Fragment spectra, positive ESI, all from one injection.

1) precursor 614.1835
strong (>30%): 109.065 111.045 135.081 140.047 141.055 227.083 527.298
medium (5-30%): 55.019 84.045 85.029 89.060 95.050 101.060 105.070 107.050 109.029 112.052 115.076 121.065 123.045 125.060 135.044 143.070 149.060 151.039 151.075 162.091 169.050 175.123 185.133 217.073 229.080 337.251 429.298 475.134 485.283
Fragments with one fitting formula: 105.070 C8H9+, 95.050 C6H7O+, 89.060 C4H9O2+, 85.029 C4H5O2+, 84.045 C4H6NO+, 55.019 C3H3O+. Retention 10.6 min.

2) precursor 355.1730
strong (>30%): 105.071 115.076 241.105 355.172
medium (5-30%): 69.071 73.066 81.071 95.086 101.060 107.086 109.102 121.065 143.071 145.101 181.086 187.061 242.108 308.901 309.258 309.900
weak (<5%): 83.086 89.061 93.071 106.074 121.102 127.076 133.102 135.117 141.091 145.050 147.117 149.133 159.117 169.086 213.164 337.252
Fragments with one fitting formula: 145.101 C11H13+, 109.102 C8H13+, 107.086 C8H11+, 105.071 C8H9+, 101.060 C5H9O2+, 95.086 C7H11+, 81.071 C6H9+, 73.066 C4H9O+, 69.071 C5H9+. Tentative formulas, best first: C16H28NaO7+, score 0.16. Retention 10.6 min.

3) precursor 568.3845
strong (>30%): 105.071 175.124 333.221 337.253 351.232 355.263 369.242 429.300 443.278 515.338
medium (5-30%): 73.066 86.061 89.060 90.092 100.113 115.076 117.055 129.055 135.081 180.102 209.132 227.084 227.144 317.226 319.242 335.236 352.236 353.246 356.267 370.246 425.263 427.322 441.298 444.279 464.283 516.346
Ion formula probably C32H50N5O4+. Retention 10.7 min.
Annotated peaks: 73.066: C4H9O+; 86.061: C4H8NO+; 90.092: C4H12NO+; 100.113: C6H14N+; 105.071: C8H9+; 115.076: C6H11O2+; 117.055: C5H9O3+; 129.055: C6H9O3+; 135.081: C9H11O+; 175.124: C11H15N2+; 180.102: C10H14NO2+; 209.132: C16H17+; 227.084: C13H11N2O2+; 227.144: C16H19O+; 317.226: C24H29+; 319.242: C24H31+; 333.221: C24H29O+; 335.236: C19H31N2O3+; 337.253: C24H33O+; 351.232: C24H31O2+; 353.246: C19H33N2O4+; 355.263: C24H35O2+; 427.322: C28H43O3+; 429.300: C27H41O4+; 443.278: C25H37N3O4+•; 464.283: C29H38NO4+; 515.338: C32H43N4O2+ loss of 2 H2O + NH3; 516.346: C32H44N4O2+•

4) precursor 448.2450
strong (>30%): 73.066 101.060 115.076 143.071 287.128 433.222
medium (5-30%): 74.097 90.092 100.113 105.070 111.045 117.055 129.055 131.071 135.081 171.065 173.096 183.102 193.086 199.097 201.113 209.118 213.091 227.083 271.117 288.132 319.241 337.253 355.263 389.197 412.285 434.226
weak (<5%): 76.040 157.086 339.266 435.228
Fragments with one fitting formula: 117.055 C5H9O3+, 105.070 C8H9+, 100.113 C6H14N+, 90.092 C4H12NO+, 74.097 C4H12N+, 73.066 C4H9O+. Tentative formulas, best first: C19H40NNaO7P+, score 0.15. Retention 10.7 min.

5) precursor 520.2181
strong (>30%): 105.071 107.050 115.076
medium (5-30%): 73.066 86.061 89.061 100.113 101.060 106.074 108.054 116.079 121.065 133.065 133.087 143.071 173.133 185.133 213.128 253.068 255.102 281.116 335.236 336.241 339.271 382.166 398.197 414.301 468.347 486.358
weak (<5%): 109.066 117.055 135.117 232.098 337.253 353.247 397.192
Fragments with one fitting formula: 173.133 C13H17+, 133.087 C6H13O3+, 105.071 C8H9+, 101.060 C5H9O2+, 100.113 C6H14N+, 89.061 C4H9O2+, 86.061 C4H8NO+, 73.066 C4H9O+. Retention 10.7 min.

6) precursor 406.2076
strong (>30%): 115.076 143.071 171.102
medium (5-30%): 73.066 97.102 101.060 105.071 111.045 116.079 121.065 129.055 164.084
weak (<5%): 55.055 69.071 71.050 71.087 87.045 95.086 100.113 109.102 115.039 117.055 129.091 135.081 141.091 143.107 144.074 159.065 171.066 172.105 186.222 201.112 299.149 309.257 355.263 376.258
Fragments with one fitting formula: 105.071 C8H9+, 101.060 C5H9O2+, 97.102 C7H13+, 73.066 C4H9O+. Tentative formulas, best first: C18H32NO9+, score 0.45. Retention 10.7 min.

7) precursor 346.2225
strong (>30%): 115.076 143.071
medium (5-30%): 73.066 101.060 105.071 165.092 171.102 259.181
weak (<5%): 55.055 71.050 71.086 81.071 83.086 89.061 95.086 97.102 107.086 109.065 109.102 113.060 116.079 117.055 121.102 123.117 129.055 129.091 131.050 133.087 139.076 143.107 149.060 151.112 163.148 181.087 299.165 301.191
Likely formula C17H28O6 ([M+NH4]+, ion C17H32NO6+). Retention 10.7 min.
Annotated peaks: 73.066: C4H9O+; 89.061: C4H9O2+; 101.060: C5H9O2+; 105.071: C8H9+; 113.060: C6H9O2+; 115.076: C6H11O2+; 165.092: C10H13O2+; 171.102: C9H15O3+

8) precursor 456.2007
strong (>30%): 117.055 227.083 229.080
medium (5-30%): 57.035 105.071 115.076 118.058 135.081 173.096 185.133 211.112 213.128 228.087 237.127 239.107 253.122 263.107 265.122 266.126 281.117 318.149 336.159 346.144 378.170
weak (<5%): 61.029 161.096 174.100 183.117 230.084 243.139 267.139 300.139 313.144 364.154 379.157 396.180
Likely formula C25H29NO7 ([M+H]+, ion C25H30NO7+). A better scan would help confirm this. Retention 10.7 min.
Annotated peaks: 57.035: C3H5O+; 105.071: C8H9+; 115.076: C6H11O2+; 117.055: C5H9O3+; 135.081: C9H11O+; 161.096: C11H13O+; 173.096: C12H13O+; 185.133: C14H17+; 211.112: C15H15O+; 213.128: C15H17O+; 237.127: C17H17O+; 239.107: C16H15O2+; 243.139: C16H19O2+; 253.122: C17H17O2+; 263.107: C18H15O2+; 265.122: C18H17O2+; 281.117: C18H17O3+; 313.144: C19H21O4+; 318.149: C21H20NO2+; 336.159: C21H22NO3+; 346.144: C22H20NO3+; 364.154: C22H22NO4+ loss of C3H8O3; 378.170: C23H24NO4+ loss of C2H6O3; 396.180: C23H26NO5+ loss of C2H4O2

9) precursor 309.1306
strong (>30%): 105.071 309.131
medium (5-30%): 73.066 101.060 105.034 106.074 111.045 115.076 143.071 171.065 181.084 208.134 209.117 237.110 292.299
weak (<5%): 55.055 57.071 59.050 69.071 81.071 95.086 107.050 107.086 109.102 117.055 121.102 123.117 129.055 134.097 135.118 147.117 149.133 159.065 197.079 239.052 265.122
Likely formula C14H22O6 ([M+Na]+, ion C14H22NaO6+). Retention 10.7 min.
Annotated peaks: 73.066: C4H9O+; 101.060: C5H9O2+; 105.034: C7H5O+; 105.071: C8H9+; 111.045: C6H7O2+; 115.076: C6H11O2+; 171.065: C8H11O4+; 181.084: C8H14NaO3+; 209.117: C12H17O3+; 237.110: C11H18NaO4+ loss of C3H4O2; 309.131: C14H22NaO6+ precursor

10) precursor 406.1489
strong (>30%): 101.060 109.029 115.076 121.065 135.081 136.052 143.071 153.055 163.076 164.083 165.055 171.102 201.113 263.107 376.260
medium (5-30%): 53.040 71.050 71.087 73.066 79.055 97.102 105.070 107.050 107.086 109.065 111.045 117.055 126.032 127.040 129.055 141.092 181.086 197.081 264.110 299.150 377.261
Fragments with one fitting formula: 127.040 C6H7O3+, 117.055 C5H9O3+, 107.086 C8H11+, 107.050 C7H7O+, 105.070 C8H9+, 101.060 C5H9O2+, 97.102 C7H13+, 79.055 C6H7+, 73.066 C4H9O+, 71.087 C5H11+, 71.050 C4H7O+, 53.040 C4H5+. Retention 10.7 min.

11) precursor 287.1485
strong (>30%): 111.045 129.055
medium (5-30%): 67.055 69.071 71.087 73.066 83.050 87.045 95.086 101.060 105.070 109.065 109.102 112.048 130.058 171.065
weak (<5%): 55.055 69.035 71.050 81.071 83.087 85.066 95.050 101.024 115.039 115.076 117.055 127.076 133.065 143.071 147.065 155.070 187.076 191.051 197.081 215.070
Ion formula probably C14H23O6+. Retention 10.8 min.
Annotated peaks: 67.055: C5H7+; 69.071: C5H9+; 71.087: C5H11+; 73.066: C4H9O+; 83.050: C5H7O+; 87.045: C4H7O2+; 95.086: C7H11+; 101.060: C5H9O2+; 105.070: C8H9+; 109.065: C7H9O+; 109.102: C8H13+; 111.045: C6H7O2+; 129.055: C6H9O3+; 155.070: C8H11O3+; 171.065: C8H11O4+

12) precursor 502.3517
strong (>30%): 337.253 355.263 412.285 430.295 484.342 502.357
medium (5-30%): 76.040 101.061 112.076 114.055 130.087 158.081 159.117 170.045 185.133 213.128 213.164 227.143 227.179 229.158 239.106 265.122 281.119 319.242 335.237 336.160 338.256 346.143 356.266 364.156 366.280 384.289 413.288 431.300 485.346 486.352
Ion formula probably C30H48NO5+. Retention 10.8 min.
Annotated peaks: 76.040: C2H6NO2+; 101.061: C5H9O2+; 112.076: C6H10NO+; 114.055: C5H8NO2+; 130.087: C6H12NO2+; 158.081: C7H12NO3+; 159.117: C12H15+; 170.045: C7H8NO4+; 185.133: C14H17+; 213.128: C15H17O+; 213.164: C16H21+; 227.143: C16H19O+; 227.179: C17H23+; 229.158: C16H21O+; 239.106: C16H15O2+; 265.122: C18H17O2+; 337.253: C24H33O+; 355.263: C24H35O2+; 366.280: C25H36NO+; 412.285: C26H38NO3+ loss of C4H10O2; 430.295: C26H40NO4+ loss of C4H8O; 484.342: C30H46NO4+ loss of H2O; 502.357: C30H48NO5+ precursor

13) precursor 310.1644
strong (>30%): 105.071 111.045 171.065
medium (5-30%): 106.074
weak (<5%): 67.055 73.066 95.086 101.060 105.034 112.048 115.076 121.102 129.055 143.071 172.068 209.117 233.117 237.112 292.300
Likely formula C16H20O5 ([M+NH4]+, ion C16H24NO5+). Retention 10.8 min.
Annotated peaks: 105.071: C8H9+; 111.045: C6H7O2+; 171.065: C8H11O4+

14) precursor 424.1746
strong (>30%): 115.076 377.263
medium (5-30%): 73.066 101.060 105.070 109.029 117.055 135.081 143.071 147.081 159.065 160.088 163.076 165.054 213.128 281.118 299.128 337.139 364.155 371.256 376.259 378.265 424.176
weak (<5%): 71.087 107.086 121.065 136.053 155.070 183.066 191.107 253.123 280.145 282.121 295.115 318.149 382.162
Fragments with one fitting formula: 117.055 C5H9O3+, 105.070 C8H9+, 101.060 C5H9O2+, 73.066 C4H9O+. Retention 10.8 min.

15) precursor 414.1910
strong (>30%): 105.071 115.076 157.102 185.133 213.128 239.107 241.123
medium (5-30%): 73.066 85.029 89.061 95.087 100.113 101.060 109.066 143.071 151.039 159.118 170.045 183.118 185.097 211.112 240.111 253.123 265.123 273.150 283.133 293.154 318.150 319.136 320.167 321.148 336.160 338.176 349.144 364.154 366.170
Likely formula C23H27NO6 ([M+H]+, ion C23H28NO6+). Retention 10.8 min.
Annotated peaks: 73.066: C4H9O+; 85.029: C4H5O2+; 95.087: C7H11+; 100.113: C6H14N+; 101.060: C5H9O2+; 105.071: C8H9+; 109.066: C7H9O+; 115.076: C6H11O2+; 151.039: C8H7O3+; 157.102: C12H13+; 159.118: C12H15+; 170.045: C7H8NO4+; 183.118: C14H15+; 185.097: C13H13O+; 185.133: C14H17+; 211.112: C15H15O+; 213.128: C15H17O+; 239.107: C16H15O2+; 241.123: C16H17O2+; 253.123: C17H17O2+; 265.123: C18H17O2+; 273.150: C17H21O3+; 283.133: C18H19O3+; 293.154: C20H21O2+; 318.150: C21H20NO2+ loss of C2H8O4; 319.136: C21H19O3+ loss of C2H9NO3; 320.167: C21H22NO2+ loss of C2H6O4; 321.148: C21H21O3+ loss of C2H7NO3; 336.160: C21H22NO3+ loss of C2H6O3; 338.176: C21H24NO3+ loss of C2H4O3; 349.144: C22H21O4+ loss of CH7NO2; 364.154: C22H22NO4+ loss of CH6O2; 366.170: C22H24NO4+ loss of CH4O2

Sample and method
Sample origin: Fusarium fujikuroi
Mass spectrometer: Q Exactive
Medium: high-nitrogen ICI medium (60 mM NH4NO3)
Material: culture extract
Treatment: conditioned medium of R. solanacearum ΔrmyA mutant (no ralsolamycin)
Title: Fusarium
